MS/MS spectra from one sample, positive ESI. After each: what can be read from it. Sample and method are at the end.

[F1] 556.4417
major [33-100%] | 85.1014 [C6H13+] 87.0442 [C4H7O2+] 89.0599 [C4H9O2+] 91.0578 97.1013 [C7H13+] 101.0599 [C5H9O2+] 103.0755 [C5H11O2+] 117.0547 [C5H9O3+] 117.0911 [C6H13O2+] 133.0859 357.0679 556.4462 [precursor]
moderate [8-33%] | 95.0856 [C7H11+] 147.1017 [C7H15O3+]
Call: Ion formula probably C28H62NO9+. Eluted at 672 s.
Ranked candidates for C28H58O9 [M+NH4]+: Octaethylene glycol monododecyl ether, CCCCCCCCCCCCOCCOCCOCCOCCOCCOCCOCCOCCO, p=0.49 | none of these, p=0.51

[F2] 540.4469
major [33-100%] | 85.1014 [C6H13+] 89.0599 117.0912 [C6H13O2+] 133.0861
moderate [8-33%] | 83.0858 [C6H11+] 97.1014 [C7H13+] 101.0962 [C6H13O+] 103.0756 [C5H11O2+] 113.1326 [C8H17+] 141.1639 [C10H21+] 177.1125 229.2167 [C14H29O2+] 327.2018 [C14H31O8+]
minor [0-8%] | 171.1746 [C11H23O+]
Call: [M+NH4]+ of C28H58O8; a weak lead is CCCCCCCCCCCCCCOCCOCCOCCOCCOCCOCCOCCO or something close to it. Likely class: Organooxygen compounds. Eluted at 674 s.
Ranked candidates for C28H58O8 [M+NH4]+: CCCCCCCCCCCCCCOCCOCCOCCOCCOCCOCCOCCO, p=0.47 | none of these, p=0.53

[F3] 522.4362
major [33-100%] | 117.0912 [C6H13O2+] 145.1226 [C8H17O2+]
moderate [8-33%] | 81.0701 [C6H9+] 83.0858 [C6H11+] 95.0857 [C7H11+] 97.1013 [C7H13+] 101.0963 [C6H13O+] 109.1013 [C8H13+] 111.1171 [C8H15+] 113.1326 [C8H17+] 121.1014 [C9H13+] 171.1745 [C11H23O+] 175.1332 [C9H19O3+] 229.2160 [C14H29O2+]
Call: Ion formula probably C28H60NO7+. This ion alone may not settle the call. Eluted at 674 s.

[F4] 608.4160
major [33-100%] | 139.0755 [C8H11O2+] 265.1802 [C16H25O3+] 277.1802 [C17H25O3+] 419.2798 [C25H39O5+]
moderate [8-33%] | 95.0856 [C7H11+] 111.0806 [C7H11O+] 121.0649 [C8H9O+] 137.0963 [C9H13O+] 165.0912 [C10H13O2+] 167.1069 [C10H15O2+] 401.2694 [C25H37O4+] 459.3108 [C28H43O5+]
minor [0-8%] | 93.0700 [C7H9+] 555.3684 [C34H51O6+ (2 H2O + NH3 lost)]
Call: C34H58NO8+; most likely C34H54O8 as [M+NH4]+. No structure assigned. Eluted at 674 s.

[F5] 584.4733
major [33-100%] | 89.0599 [C4H9O2+] 133.0861
moderate [8-33%] | 85.1014 [C6H13+] 101.0962 [C6H13O+] 117.0912 [C6H13O2+] 159.1382 [C9H19O2+] 177.1125 [C8H17O4+] 371.2278 [C16H35O9+]
minor [0-8%] | 81.0701 [C6H9+] 83.0858 [C6H11+] 87.0443 [C4H7O2+] 95.0857 [C7H11+] 109.1013 [C8H13+] 115.0756 [C6H11O2+]
Call: [M+NH4]+ of C30H62O9; a weak lead is CCCCCCCCCCCCCCOCCOCCOCCOCCOCCOCCOCCOCCO or something close to it. Likely class: Organooxygen compounds. Eluted at 675 s.
Ranked candidates for C30H62O9 [M+NH4]+: CCCCCCCCCCCCCCOCCOCCOCCOCCOCCOCCOCCOCCO, p=0.43 | none of these, p=0.57

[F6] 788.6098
major [33-100%] | 115.1119 [C7H15O+] 117.0911 [C6H13O2+] 173.1539 [C10H21O2+]
moderate [8-33%] | 101.0962 [C6H13O+] 231.1958 [C13H27O3+]
minor [0-8%] | 97.1013 [C7H13+] 115.0756 [C6H11O2+] 175.1331 [C9H19O3+]
Call: C40H86NO13+; most likely C40H82O13 as [M+NH4]+. No structure assigned. Likely class: Organooxygen compounds. Eluted at 675 s.
Ranked candidates for C40H82O13 [M+NH4]+: CCCCOCC(C)OCC(C)OCC(C)OCC(C)OCC(C)OCC(C)OCC(C)OCC(C)OCC(C)OCC(C)OCC(C)OCC(C)O, p=0.49 | CCCCOC(C)COC(C)COC(C)COC(C)COC(C)COC(C)COC(C)COC(C)COC(C)COC(C)COC(C)COC(C)CO, p=0.15 | none of these, p=0.36

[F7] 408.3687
major [33-100%] | 85.1014 [C6H13+] 89.0599 133.0861 195.1230 [C8H19O5+]
moderate [8-33%] | 107.0704 [C4H11O3+] 117.0911 [C6H13O2+] 151.0968 [C6H15O4+] 177.1125 391.3431 [C22H47O5+ (NH3 lost)]
minor [0-8%] | 83.0858 [C6H11+] 99.1170 [C7H15+] 101.0963 [C6H13O+] 141.1640 [C10H21+] 175.1334 [C9H19O3+]
Call: [M+NH4]+ of C22H46O5; a weak lead is 2-[2-[2-(2-tetradecoxyethoxy)ethoxy]ethoxy]ethanol, CCCCCCCCCCCCCCOCCOCCOCCOCCO or something close to it. Likely class: Organooxygen compounds. Eluted at 676 s.
Ranked candidates for C22H46O5 [M+NH4]+: CCCCCCCCCCOCC(C)OCC(C)OCC(C)OCC(C)O, p=0.25 | 2-[2-[2-(2-tetradecoxyethoxy)ethoxy]ethoxy]ethanol, CCCCCCCCCCCCCCOCCOCCOCCOCCO, p=0.14 | 1-[2-[2-[2-(2-butoxyethoxy)ethoxy]ethoxy]ethoxy]decane, CCCCCCCCCCOCCOCCOCCOCCOCCCC, p=0.10 | none of these, p=0.51

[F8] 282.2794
major [33-100%] | 83.0858 [C6H11+] 95.0857 [C7H11+] 97.1014 [C7H13+] 247.2426 [C18H31+ (H2O + NH3 lost)] 282.2794 [precursor]
moderate [8-33%] | 81.0701 [C6H9+] 107.0856 [C8H11+] 109.1014 [C8H13+] 111.1169 [C8H15+] 114.0915 [C6H12NO+] 121.1014 [C9H13+] 135.1170 [C10H15+] 265.2531 [C18H33O+ (NH3 lost)] 267.1384
Call: Tentatively the lipid FA 18:1 amide (C18H35NO, [M+H]+). Eluted at 677 s.

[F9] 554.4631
major [33-100%] | 89.0599 117.0912 [C6H13O2+] 133.0861
moderate [8-33%] | 83.0858 [C6H11+] 85.1014 [C6H13+] 97.1013 [C7H13+] 101.0963 [C6H13O+] 113.1326 [C8H17+] 117.0548 [C5H9O3+] 171.1746 [C11H23O+] 175.1332 [C9H19O3+] 177.1125 229.2166 [C14H29O2+] 287.2587 [C17H35O3+]
Call: [M+NH4]+ of C29H60O8; a weak lead is CCCCCCCCCCCCCCCOCCOCCOCCOCCOCCOCCOCCO or something close to it. Likely class: Organooxygen compounds. Eluted at 678 s.

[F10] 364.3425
major [33-100%] | 89.0598 151.0967 [C6H15O4+]
moderate [8-33%] | 85.1014 [C6H13+] 133.0861
minor [0-8%] | 107.0704 [C4H11O3+]
Call: [M+NH4]+ of C20H42O4; a weak lead is 2-[2-(2-tetradecoxyethoxy)ethoxy]ethanol, CCCCCCCCCCCCCCOCCOCCOCCO or something close to it. Likely class: Organooxygen compounds. Eluted at 679 s.
Ranked candidates for C20H42O4 [M+NH4]+: 2-[2-(2-tetradecoxyethoxy)ethoxy]ethanol, CCCCCCCCCCCCCCOCCOCCOCCO, p=0.45 | none of these, p=0.55

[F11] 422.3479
major [33-100%] | 117.0548 [C5H9O3+]
moderate [8-33%] | 85.1014 [C6H13+] 87.0443 [C4H7O2+] 89.0599 131.0705 [C6H11O3+] 163.0967 [C7H15O4+] 223.1180 [C9H19O6+]
minor [0-8%] | 133.0861
Call: [M+NH4]+ of C22H44O6; a weak lead is methyl 2-[2-[2-(2-tridecoxyethoxy)ethoxy]ethoxy]acetate, CCCCCCCCCCCCCOCCOCCOCCOCC(=O)OC or something close to it. Likely class: Carboxylic acids and derivatives. Eluted at 679 s.
Ranked candidates for C22H44O6 [M+NH4]+: methyl 2-[2-[2-(2-tridecoxyethoxy)ethoxy]ethoxy]acetate, CCCCCCCCCCCCCOCCOCCOCCOCC(=O)OC, p=0.61 | none of these, p=0.39

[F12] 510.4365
major [33-100%] | 89.0599 133.0861
moderate [8-33%] | 85.1014 [C6H13+] 103.0755 [C5H11O2+] 147.1018 [C7H15O3+] 177.1125 311.2069 [C14H31O7+]
minor [0-8%] | 81.0702 [C6H9+] 83.0858 [C6H11+] 87.0442 [C4H7O2+] 95.0856 [C7H11+] 109.1014 [C8H13+] 117.0911 [C6H13O2+] 191.1279 [C9H19O4+]
Call: C27H60NO7+; most likely C27H56O7 as [M+NH4]+. No structure assigned. This scan alone may not settle the call. Eluted at 681 s.
Ranked candidates for C27H56O7 [M+NH4]+: CCCCCCCCCCCCCCCOCCOCCOCCOCCOCCOCCO, p=0.41 | none of these, p=0.59

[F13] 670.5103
major [33-100%] | 113.1326 [C8H17+] 117.0548 [C5H9O3+] 117.0911 [C6H13O2+]
moderate [8-33%] | 83.0858 [C6H11+] 97.1013 [C7H13+] 101.0963 [C6H13O+] 111.1170 [C8H15+] 115.0756 [C6H11O2+] 171.1746 [C11H23O+] 175.1332 [C9H19O3+] 229.2166 [C14H29O2+]
minor [0-8%] | 99.0806 [C6H11O+] 175.0971 [C8H15O4+] 233.1747 [C12H25O4+]
Call: C34H72NO11+; most likely C34H68O11 as [M+NH4]+. No structure assigned. Eluted at 681 s.

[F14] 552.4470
major [33-100%] | 113.1326 [C8H17+] 115.0755 [C6H11O2+] 117.0911 [C6H13O2+]
moderate [8-33%] | 81.0702 [C6H9+] 83.0858 [C6H11+] 95.0857 [C7H11+] 97.0649 [C6H9O+] 97.1013 [C7H13+] 99.0807 [C6H11O+] 101.0962 [C6H13O+] 111.1170 [C8H15+] 171.1745 [C11H23O+] 229.2166 [C14H29O2+] 552.4494 [precursor]
Call: C29H62NO8+; most likely C29H58O8 as [M+NH4]+. No structure assigned. Eluted at 682 s.

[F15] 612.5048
major [33-100%] | 117.0548 [C5H9O3+] 117.0911 [C6H13O2+]
moderate [8-33%] | 83.0857 [C6H11+] 85.1014 [C6H13+] 89.0599 97.1014 [C7H13+] 101.0962 [C6H13O+] 111.1169 [C8H15+] 113.1326 [C8H17+] 145.1226 [C8H17O2+] 171.1745 [C11H23O+] 229.2167 [C14H29O2+]
minor [0-8%] | 163.1334 [C8H19O3+] 175.1334 [C9H19O3+]
Call: C32H70NO9+; most likely C32H66O9 as [M+NH4]+. No structure assigned. Likely class: Organooxygen compounds. Eluted at 682 s.

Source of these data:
Source given for the study: environmental samples
Mass spectrometer: Q Exactive
Preparation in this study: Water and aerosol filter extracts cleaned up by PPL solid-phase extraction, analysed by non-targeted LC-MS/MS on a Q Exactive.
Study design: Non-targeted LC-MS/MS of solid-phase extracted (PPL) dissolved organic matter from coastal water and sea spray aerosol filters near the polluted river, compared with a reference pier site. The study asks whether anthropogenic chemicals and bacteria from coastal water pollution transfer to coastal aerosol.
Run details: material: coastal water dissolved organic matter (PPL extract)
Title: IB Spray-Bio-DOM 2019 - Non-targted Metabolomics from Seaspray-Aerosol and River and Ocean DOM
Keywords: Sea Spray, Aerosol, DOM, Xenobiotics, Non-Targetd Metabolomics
